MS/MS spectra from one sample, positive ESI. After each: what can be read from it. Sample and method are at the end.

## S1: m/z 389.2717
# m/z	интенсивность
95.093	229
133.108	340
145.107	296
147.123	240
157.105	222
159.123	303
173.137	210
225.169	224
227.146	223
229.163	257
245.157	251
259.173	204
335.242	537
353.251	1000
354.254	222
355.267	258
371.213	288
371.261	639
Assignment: Likely formula C24H36O4 ([M+H]+, ion C24H37O4+). Much of the strong signal is not assigned to this ion. Retention 4.8 min.

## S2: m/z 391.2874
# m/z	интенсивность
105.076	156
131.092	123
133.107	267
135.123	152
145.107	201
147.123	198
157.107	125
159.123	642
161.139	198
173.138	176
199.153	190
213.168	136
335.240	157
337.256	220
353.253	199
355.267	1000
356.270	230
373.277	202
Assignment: Ion formula C24H39O4+; adduct and structure open. This scan alone may not settle the call. Much of the strong signal is not assigned to this ion. Retention 5.1 min.

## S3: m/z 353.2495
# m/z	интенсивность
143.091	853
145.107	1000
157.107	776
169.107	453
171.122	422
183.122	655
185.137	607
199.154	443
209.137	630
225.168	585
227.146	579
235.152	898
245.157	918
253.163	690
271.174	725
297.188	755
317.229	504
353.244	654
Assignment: Precursor loses 2 H2O to 317.229, C4H8 to 297.188. Tentative formulas, best first: C21H37O2S+ (score 0.66, explains 94%). Assuming C21H37O2S+: main product ions: 317.229 C21H33S+, 297.188 C17H29O2S+, 271.174 C15H27O2S+, 253.163 C15H25OS+, 245.157 C13H25O2S+, 235.152 C15H23S+, 227.146 C13H23OS+, 225.168 C14H25S+, 209.137 C13H21S+, 199.154 C12H23S+, 185.137 C11H21S+, 183.122 C11H19S+, 171.122 C10H19S+, 169.107 C10H17S+, 145.107 C8H17S+, 143.091 C8H15S+. Retention 5.1 min.

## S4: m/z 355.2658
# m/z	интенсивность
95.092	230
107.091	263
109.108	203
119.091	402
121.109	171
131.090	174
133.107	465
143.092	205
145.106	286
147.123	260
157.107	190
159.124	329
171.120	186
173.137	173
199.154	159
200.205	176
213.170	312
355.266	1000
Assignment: Best ion formula, uncertain: C24H35O2+. Much of the strong signal is not assigned to this ion. Retention 4.8 min.

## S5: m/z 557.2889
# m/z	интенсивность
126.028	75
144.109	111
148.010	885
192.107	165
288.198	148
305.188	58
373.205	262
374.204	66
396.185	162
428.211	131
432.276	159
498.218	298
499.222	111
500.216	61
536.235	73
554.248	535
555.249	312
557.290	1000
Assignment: Best ion formula, uncertain: C25H46N2NaO8S+. Another ion of the same compound would help confirm this. Confidence 0.57. Retention 4.6 min.
Fragment ions: 557.290: precursor; 498.218: C22H37NNaO8S+ (C3H9N lost); 396.185: C18H31NNaO5S+; 374.204: C18H32NO5S+; 288.198: C18H26NO2+; 192.107: C8H18NO2S+

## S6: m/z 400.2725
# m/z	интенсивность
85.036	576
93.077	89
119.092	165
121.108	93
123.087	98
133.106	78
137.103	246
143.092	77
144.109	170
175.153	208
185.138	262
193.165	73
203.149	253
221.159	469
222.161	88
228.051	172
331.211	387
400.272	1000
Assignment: Ion formula C21H38NO6+; adduct and structure open. Retention 4.7 min.

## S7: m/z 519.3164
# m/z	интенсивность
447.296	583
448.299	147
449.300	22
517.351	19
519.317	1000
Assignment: Likely formula C24H48O10 ([M+Na]+, ion C24H48NaO10+). Confidence 0.85. Retention 5.1 min.
Chance of each structure for C24H48O10 [M+Na]+: CC(O)COC(C)COC(C)COC(C)COC(C)COC(C)COC(C)COCCC(=O)O: 0.22; CC(O)COC(C)COC(C)COC(C)COC(C)COC(C)COC(C)COC(C)C(=O)O (in silico): 0.04; CCCCCCCOCCOCCOCCOCCOCCOCCOCCOCCC(=O)O: 0.03; CC(CO)OCC(C)OCC(C)OCC(C)OCC(C)OCC(C)OCC(C)OCCC(=O)O (in silico): 0.03; none of these: 0.68

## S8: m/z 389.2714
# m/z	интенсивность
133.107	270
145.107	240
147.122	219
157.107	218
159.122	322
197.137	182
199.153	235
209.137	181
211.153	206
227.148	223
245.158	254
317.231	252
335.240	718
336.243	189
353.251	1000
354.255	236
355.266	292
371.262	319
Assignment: Ion formula C24H37O4+; adduct and structure open. This scan alone may not settle the call. Much of the strong signal is not assigned to this ion. Retention 5.1 min.

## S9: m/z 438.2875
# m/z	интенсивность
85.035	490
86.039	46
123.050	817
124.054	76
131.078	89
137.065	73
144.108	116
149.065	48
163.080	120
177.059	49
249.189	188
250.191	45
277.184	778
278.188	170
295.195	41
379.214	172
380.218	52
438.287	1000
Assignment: Best ion formula, uncertain: C24H40NO6+. This scan alone may not settle the call. Retention 4.8 min.

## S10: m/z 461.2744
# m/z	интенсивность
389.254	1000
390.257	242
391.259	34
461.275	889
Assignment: Likely formula C21H42O9 ([M+Na]+, ion C21H42NaO9+). Confidence 0.78. Retention 4.8 min.
Chance of each structure for C21H42O9 [M+Na]+: CC(O)COC(C)COC(C)COC(C)COC(C)COC(C)COCCC(=O)O: 0.24; CC(O)COC(C)COC(C)COC(C)COC(C)COC(C)COC(C)C(=O)O (in silico): 0.11; none of these: 0.65

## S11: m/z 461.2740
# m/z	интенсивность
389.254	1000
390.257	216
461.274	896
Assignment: Likely formula C21H42O9 ([M+Na]+, ion C21H42NaO9+). Confidence 0.78. Retention 4.8 min.
Chance of each structure for C21H42O9 [M+Na]+: CC(O)COC(C)COC(C)COC(C)COC(C)COC(C)COCCC(=O)O: 0.24; CC(O)COC(C)COC(C)COC(C)COC(C)COC(C)COC(C)C(=O)O (in silico): 0.11; none of these: 0.65

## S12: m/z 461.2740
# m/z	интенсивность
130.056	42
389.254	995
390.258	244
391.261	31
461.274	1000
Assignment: Likely formula C21H42O9 ([M+Na]+, ion C21H42NaO9+). Confidence 0.78. Retention 4.8 min.
Chance of each structure for C21H42O9 [M+Na]+: CC(O)COC(C)COC(C)COC(C)COC(C)COC(C)COCCC(=O)O: 0.24; CC(O)COC(C)COC(C)COC(C)COC(C)COC(C)COC(C)C(=O)O (in silico): 0.11; none of these: 0.65

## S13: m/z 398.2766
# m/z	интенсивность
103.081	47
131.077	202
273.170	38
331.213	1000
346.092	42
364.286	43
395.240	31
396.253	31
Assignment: Likely formula C18H36O8 ([M+NH4]+, ion C18H40NO8+). Another ion of the same compound would help confirm this. Confidence 0.78. Retention 4.5 min.
Fragment ions: 331.213: C17H31O6+ (CH9NO2 lost)

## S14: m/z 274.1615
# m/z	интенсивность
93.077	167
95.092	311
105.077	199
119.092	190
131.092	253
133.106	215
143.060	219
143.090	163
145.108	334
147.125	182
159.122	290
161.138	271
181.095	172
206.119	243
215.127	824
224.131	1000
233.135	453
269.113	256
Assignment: Small ions: 147.125 C5H15N4O+, 145.108 C5H13N4O+. Retention 5.2 min.

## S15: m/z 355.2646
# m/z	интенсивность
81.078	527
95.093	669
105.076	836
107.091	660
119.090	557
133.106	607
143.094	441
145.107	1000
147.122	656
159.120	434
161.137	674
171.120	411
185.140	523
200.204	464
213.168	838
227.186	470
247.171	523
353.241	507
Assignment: Best ion formula, uncertain: C24H35O2+. Much of the strong signal is not assigned to this ion. Retention 4.8 min.

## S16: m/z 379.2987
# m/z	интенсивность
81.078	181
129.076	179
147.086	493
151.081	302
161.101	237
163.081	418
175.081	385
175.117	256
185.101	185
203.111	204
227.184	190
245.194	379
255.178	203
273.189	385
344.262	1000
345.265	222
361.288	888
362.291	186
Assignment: Best ion formula, uncertain: C22H39N2O3+. Much of the strong signal is not assigned to this ion. Retention 5.1 min.

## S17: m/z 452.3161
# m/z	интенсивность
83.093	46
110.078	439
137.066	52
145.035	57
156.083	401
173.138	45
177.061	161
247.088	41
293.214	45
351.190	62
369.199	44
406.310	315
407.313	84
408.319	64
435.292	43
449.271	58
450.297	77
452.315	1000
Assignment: Ion formula C24H42N3O5+; adduct and structure open. This scan alone may not settle the call. Retention 4.6 min.

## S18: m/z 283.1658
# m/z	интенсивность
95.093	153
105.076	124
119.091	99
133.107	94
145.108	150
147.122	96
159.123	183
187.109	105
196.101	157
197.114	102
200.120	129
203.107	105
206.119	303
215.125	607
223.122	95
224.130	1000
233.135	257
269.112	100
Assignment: Small ions: 145.108 C5H13N4O+. Retention 5.2 min.

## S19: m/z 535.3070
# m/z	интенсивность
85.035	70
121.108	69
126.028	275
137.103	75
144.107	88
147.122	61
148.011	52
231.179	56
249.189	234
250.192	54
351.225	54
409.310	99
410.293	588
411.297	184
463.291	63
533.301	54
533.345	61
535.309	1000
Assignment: Best ion formula, uncertain: C25H47N2O8S+. Confidence 0.64. Retention 4.6 min.
Chance of each structure for C25H46N2O8S [M+H]+: C[N+](C)(C)CC(CC(=O)[O-])OC(=O)CCCCCCCC=CCCCCCC(=O)NCCS(=O)(=O)O (in silico): 0.22; none of these: 0.78
Fragment ions: 535.309: precursor; 463.291: C22H43N2O6S+ (C3H4O2 lost); 231.179: C13H27OS+; 147.122: C8H19S+

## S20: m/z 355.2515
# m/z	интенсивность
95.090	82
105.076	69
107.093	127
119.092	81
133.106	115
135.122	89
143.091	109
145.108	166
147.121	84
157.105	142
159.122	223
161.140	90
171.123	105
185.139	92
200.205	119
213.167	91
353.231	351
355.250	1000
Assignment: Best ion formula, uncertain: C20H35O5+. Retention 4.9 min.

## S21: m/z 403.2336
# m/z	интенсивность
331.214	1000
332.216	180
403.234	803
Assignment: Likely formula C18H36O8 ([M+Na]+, ion C18H36NaO8+). Confidence 0.85. Retention 4.4 min.
Chance of each structure for C18H36O8 [M+Na]+: CC(O)COC(C)COC(C)COC(C)COC(C)COCCC(=O)O: 0.30; CCC(C)COCCOCCOCCOCCOCCOCCC(=O)O: 0.12; CC(O)COC(C)COC(C)COC(C)COC(C)COC(C)C(=O)O (in silico): 0.03; none of these: 0.55

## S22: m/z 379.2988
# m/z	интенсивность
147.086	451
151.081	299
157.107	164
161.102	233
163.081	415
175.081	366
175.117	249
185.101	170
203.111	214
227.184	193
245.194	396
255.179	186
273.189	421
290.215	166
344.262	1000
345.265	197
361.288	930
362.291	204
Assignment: Best ion formula, uncertain: C22H39N2O3+. This scan alone may not settle the call. Much of the strong signal is not assigned to this ion. Retention 5.0 min.

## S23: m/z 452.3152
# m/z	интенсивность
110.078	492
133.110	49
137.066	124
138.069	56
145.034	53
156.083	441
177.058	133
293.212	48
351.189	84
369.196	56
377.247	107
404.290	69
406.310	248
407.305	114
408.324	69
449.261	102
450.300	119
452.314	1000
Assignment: Ion formula C24H42N3O5+; adduct and structure open. This scan alone may not settle the call. Retention 4.5 min.

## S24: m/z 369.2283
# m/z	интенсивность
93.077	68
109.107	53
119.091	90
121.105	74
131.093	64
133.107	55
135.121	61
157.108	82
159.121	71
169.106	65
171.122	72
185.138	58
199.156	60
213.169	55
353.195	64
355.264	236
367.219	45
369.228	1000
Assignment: Best ion formula, uncertain: C20H33O6+. Retention 4.8 min.

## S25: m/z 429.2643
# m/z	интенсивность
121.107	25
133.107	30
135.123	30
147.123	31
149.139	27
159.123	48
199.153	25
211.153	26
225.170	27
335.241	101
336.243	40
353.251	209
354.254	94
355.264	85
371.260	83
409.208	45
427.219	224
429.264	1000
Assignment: Ion formula C24H38NaO5+; adduct and structure open. Class: Steroids and steroid derivatives. Confidence 1.00. Retention 5.1 min.
Fragment ions: 429.264: precursor; 353.251: C24H33O2+ (H5NaO3 lost); 335.241: C24H31O+ (H7NaO4 lost)

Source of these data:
Sample origin: Mus musculus
Acquired on: impact
Study design: Fecal metabolomics of mice infected with Trypanosoma cruzi (Chagas disease model) compared with uninfected mice. Feces were collected repeatedly from before infection up to 90 days post-infection.
Material: feces
Treatment: Trypanosoma cruzi infection (CL+Luc)
Extract: 50% methanol
Method: LC-MS C18 positive ESI, maXis Impact
Latitude and longitude as deposited: 32.84 N, 117.26 W
Health: Chagas disease (infected)
Infection phase: post
Time: day 17 post-infection
Tags: Chagas, fecal, Trypanosoma cruzi
